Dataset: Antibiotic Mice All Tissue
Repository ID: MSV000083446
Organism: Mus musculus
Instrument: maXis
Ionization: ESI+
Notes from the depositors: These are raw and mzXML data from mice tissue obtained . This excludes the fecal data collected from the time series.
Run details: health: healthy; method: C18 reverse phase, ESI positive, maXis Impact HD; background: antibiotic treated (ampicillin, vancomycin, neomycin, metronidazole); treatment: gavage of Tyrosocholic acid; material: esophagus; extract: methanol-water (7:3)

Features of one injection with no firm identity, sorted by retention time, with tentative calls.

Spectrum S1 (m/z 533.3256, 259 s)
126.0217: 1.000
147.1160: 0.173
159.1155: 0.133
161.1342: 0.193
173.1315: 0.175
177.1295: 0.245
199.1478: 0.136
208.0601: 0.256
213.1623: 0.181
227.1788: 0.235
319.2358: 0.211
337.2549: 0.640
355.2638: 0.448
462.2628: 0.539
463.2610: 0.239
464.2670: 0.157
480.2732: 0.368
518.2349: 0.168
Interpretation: Likely formula C26H45NO7S ([M+NH4]+, ion C26H49N2O7S+). Estimated probability 0.93.
Peaks: 126.0217 C2H8NO3S+; 147.1160 C11H15+; 159.1155 C12H15+; 161.1342 C9H21S+; 173.1315 C13H17+; 177.1295 C9H21OS+; 199.1478 C15H19+; 208.0601 C10H10NO4+; 213.1623 C16H21+; 227.1788 C17H23+; 319.2358 C19H31N2O2+; 463.2610 C25H39N2O4S+ loss of CH10O3; 480.2732 C26H42NO5S+ loss of 2 H2O + NH3
Chance of each structure for C26H45NO7S [M+NH4]+: taurohyocholic acid, CC(CCC(=O)NCCS(=O)(=O)O)C1CCC2C3C(O)C(O)C4CC(O)CCC4(C)C3CCC12C (27%); CC(CCC(=O)NCCS(=O)(=O)O)C1CCC2C3(O)CCC4CC(O)CCC4(C)C3CC(O)C12C (5%); CC(CCC(=O)NCCS(=O)(=O)O)C1CCC2(O)C3C(O)CC4CC(O)CCC4(C)C3CCC12C (4%); none of these (64%)

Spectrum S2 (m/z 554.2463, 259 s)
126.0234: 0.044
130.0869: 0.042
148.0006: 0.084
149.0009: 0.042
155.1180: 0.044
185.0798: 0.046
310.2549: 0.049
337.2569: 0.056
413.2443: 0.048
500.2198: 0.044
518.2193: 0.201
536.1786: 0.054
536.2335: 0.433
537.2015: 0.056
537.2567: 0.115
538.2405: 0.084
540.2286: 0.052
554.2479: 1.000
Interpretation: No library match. No confident formula. Neutral losses: H2O to 536.2335. Low-mass fragments fit 155.1180 C8H15N2O+, 130.0869 C6H12NO2+.

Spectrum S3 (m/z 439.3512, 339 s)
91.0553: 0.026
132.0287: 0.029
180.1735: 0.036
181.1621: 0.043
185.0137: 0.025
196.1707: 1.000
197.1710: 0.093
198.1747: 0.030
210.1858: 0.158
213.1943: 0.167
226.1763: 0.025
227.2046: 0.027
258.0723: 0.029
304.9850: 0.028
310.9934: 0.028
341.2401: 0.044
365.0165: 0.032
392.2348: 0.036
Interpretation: Tentative composition C25H47N2O4+.

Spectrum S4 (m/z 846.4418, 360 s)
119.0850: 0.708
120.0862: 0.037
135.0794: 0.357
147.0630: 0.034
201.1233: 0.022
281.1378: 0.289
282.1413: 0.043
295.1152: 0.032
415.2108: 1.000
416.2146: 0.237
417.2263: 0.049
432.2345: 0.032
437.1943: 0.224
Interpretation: Tentative composition C48H64NO12+. This ion alone may not settle the call. Estimated probability 0.73.
Peaks: 119.0850 C9H11+; 135.0794 C9H11O+; 281.1378 C15H21O5+; 415.2108 C24H31O6+; 417.2263 C24H33O6+; 437.1943 C26H29O6+

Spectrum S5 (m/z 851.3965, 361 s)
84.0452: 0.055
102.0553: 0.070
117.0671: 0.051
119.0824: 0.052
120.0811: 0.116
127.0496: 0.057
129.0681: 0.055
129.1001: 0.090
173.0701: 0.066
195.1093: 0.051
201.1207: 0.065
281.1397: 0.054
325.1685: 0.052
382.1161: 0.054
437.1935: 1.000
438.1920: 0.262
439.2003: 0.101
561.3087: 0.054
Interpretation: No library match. No confident formula. Low-mass fragments fit 120.0811 C8H10N+, 102.0553 C4H8NO2+, 84.0452 C4H6NO+.

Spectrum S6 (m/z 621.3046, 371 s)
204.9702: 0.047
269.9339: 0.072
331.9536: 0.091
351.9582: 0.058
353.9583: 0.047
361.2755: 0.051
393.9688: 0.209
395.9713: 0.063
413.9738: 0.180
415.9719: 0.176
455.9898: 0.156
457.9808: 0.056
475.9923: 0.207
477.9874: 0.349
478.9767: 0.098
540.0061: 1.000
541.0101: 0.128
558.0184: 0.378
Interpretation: The ion is C29H50O12P+. This scan alone may not settle the call. Much of the strong signal is not assigned to this ion.

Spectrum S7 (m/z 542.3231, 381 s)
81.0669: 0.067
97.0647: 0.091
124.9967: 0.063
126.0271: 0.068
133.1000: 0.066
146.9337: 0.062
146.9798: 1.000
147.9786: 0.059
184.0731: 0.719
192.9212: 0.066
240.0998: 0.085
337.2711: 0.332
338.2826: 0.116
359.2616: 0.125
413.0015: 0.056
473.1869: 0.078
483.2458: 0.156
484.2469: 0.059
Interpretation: Tentative composition C26H50NNaO7P+. Estimated probability 0.87.
Peaks: 97.0647 C6H9O+; 133.1000 C10H13+; 147.9786 C3H3NO4P+; 483.2458 C23H41NaO7P+ loss of C3H9N

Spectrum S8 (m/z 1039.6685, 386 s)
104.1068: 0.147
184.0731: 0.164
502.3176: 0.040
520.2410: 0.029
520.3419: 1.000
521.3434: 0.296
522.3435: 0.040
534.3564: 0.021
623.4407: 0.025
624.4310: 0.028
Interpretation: Tentative composition C52H101N2O14P2+. Much of the strong signal is not assigned to this ion.

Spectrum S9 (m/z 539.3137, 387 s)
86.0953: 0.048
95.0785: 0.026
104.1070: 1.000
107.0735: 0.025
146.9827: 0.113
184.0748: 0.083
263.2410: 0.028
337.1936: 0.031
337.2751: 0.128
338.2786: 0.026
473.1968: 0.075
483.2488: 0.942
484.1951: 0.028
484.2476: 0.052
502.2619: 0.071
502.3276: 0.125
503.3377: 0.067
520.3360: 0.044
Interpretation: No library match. No confident formula. Neutral losses: C4H8 to 483.2488. Low-mass fragments fit 104.1070 C5H14NO+. Commonly read as 104.1070 (choline), though other structures fit.

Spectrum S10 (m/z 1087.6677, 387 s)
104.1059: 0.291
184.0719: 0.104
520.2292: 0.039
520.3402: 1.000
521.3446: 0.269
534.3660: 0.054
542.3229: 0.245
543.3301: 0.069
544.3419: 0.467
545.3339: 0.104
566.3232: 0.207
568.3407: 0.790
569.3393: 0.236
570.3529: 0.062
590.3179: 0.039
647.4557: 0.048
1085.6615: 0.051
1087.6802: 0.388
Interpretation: Tentative composition C56H101N2O14P2+. This scan alone may not settle the call. Much of the strong signal is not assigned to this ion.

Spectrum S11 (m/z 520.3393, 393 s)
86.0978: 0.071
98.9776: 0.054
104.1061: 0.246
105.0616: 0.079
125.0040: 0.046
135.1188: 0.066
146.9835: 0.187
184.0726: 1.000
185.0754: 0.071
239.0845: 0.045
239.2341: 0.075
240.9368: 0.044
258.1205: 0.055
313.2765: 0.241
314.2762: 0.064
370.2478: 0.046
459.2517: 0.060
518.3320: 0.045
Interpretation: Tentatively the lipid LPC 18:2 (C26H50NO7P, [M+H]+). This ion alone may not settle the call. Estimated probability 0.56.
Peaks: 104.1061 C5H14NO+; 146.9835 C4H4O4P+; 370.2478 C20H37NO3P+ loss of C6H14O4

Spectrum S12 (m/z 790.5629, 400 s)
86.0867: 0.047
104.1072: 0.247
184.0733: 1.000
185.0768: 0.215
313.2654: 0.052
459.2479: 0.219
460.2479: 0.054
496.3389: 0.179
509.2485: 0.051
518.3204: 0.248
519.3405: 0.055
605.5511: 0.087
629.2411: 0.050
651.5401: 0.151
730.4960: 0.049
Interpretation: Tentatively the lipid PC 34:2;O2 (C42H80NO10P, [M+H]+). This scan alone may not settle the call. Estimated probability 0.56.
Peaks: 104.1072 C5H14NO+; 459.2479 C23H40O7P+; 496.3389 C24H51NO7P+; 509.2485 C23H42O10P+; 518.3204 C26H49NO7P+; 519.3405 C27H52O7P+; 605.5511 C39H73O4+ loss of C3H8NO6P; 730.4960 C39H73NO9P+ loss of C3H8O

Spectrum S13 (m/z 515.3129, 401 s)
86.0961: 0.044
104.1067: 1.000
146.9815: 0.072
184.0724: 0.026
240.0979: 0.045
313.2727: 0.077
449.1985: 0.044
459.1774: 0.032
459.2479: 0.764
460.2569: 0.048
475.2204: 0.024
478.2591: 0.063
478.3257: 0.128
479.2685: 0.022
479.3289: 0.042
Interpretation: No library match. No confident formula. Neutral losses: C4H8 to 459.2479. Low-mass fragments fit 104.1067 C5H14NO+. Commonly read as 104.1067 (choline), though other structures fit.

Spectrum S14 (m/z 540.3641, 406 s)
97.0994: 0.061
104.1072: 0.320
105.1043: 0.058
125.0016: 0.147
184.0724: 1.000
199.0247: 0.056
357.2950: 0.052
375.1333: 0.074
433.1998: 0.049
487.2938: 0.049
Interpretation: Tentatively the lipid LPC 18:0;O (C26H54NO8P, [M+H]+). This scan alone may not settle the call. Estimated probability 0.56.
Peaks: 104.1072 C5H14NO+

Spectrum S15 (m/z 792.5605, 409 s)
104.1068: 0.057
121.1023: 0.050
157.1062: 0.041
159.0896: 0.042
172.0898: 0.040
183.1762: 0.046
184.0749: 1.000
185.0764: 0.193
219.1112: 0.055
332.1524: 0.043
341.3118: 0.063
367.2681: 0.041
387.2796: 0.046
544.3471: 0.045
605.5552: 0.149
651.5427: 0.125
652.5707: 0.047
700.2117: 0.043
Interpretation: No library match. No confident formula. Neutral losses: C2H8NO4P to 651.5427. Low-mass fragments fit 104.1068 C5H14NO+.

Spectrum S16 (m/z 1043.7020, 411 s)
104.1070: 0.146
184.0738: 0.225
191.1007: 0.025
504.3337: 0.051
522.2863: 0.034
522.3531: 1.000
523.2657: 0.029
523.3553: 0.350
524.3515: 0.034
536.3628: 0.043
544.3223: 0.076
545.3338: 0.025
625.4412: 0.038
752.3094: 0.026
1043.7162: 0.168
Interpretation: The ion is C52H105N2O14P2+. Much of the strong signal is not assigned to this ion.

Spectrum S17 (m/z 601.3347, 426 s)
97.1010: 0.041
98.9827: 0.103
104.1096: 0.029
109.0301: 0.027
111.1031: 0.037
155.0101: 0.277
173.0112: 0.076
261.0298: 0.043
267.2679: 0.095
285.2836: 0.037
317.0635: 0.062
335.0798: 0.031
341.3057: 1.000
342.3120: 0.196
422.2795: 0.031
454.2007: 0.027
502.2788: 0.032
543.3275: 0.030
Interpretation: Likely the lipid LPI 18:0 (C27H53O12P, [M+H]+). Estimated probability 0.76.
Peaks: 97.1010 C7H13+; 98.9827 H4O4P+; 155.0101 C3H8O5P+; 261.0298 C13H10O4P+; 267.2679 C18H35O+; 341.3057 C21H41O3+

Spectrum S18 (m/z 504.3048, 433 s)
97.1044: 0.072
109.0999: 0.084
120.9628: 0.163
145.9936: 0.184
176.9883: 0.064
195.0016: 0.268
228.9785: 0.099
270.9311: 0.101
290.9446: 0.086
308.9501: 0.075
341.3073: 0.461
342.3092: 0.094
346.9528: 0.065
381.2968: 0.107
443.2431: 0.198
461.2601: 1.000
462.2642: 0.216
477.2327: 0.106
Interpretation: The ion is C23H48NNaO7P+. This scan alone may not settle the call.

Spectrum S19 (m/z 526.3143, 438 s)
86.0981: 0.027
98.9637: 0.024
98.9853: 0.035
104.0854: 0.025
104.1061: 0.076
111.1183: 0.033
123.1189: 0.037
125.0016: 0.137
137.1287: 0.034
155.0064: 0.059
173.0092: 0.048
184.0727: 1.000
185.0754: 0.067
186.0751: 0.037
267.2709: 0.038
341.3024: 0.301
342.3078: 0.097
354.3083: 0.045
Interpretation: Tentatively the lipid LPS 18:0 (C24H48NO9P, [M+H]+). Estimated probability 0.55.
Peaks: 104.1061 C5H14NO+; 341.3024 C21H41O3+ loss of C3H8NO6P

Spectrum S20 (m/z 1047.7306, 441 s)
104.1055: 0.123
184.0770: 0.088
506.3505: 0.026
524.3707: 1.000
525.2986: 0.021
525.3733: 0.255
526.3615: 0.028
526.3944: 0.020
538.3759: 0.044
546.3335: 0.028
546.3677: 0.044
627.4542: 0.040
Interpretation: The ion is C52H109N2O14P2+. Much of the strong signal is not assigned to this ion.

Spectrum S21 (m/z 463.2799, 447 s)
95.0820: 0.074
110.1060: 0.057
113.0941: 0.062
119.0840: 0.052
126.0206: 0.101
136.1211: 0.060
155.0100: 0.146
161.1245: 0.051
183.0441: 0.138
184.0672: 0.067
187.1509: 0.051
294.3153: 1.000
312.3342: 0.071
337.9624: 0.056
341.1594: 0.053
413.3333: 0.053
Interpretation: Tentative composition C23H44O7P+. This scan alone may not settle the call.

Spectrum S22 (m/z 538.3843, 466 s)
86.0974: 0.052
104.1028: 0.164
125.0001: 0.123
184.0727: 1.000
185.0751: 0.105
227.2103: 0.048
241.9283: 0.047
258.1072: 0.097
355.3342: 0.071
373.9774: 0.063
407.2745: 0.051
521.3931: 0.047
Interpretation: Likely the lipid LPC 19:0 (C27H56NO7P, [M+H]+). This scan alone may not settle the call. Estimated probability 0.77.
Peaks: 125.0001 C2H6O4P+; 258.1072 C8H21NO6P+; 355.3342 C26H43+ loss of CH14NO7P

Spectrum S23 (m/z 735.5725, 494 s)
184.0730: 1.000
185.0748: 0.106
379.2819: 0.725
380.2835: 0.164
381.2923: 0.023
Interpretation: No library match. Candidate ion formulas, none certain: C39H79N2O10+, score 0.10.

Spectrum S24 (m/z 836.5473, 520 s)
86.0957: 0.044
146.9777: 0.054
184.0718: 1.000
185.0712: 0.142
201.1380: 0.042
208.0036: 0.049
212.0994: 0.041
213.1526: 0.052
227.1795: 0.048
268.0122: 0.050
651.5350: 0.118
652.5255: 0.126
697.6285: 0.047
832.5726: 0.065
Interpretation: Likely formula C46H78NO10P ([M+H]+, ion C46H79NO10P+). Estimated probability 0.84.
Peaks: 86.0957 C5H12N+; 227.1795 C17H23+

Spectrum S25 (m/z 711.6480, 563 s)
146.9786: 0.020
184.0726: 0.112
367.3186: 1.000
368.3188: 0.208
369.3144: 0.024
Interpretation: Tentative composition C42H88NaO6+. Estimated probability 0.88.
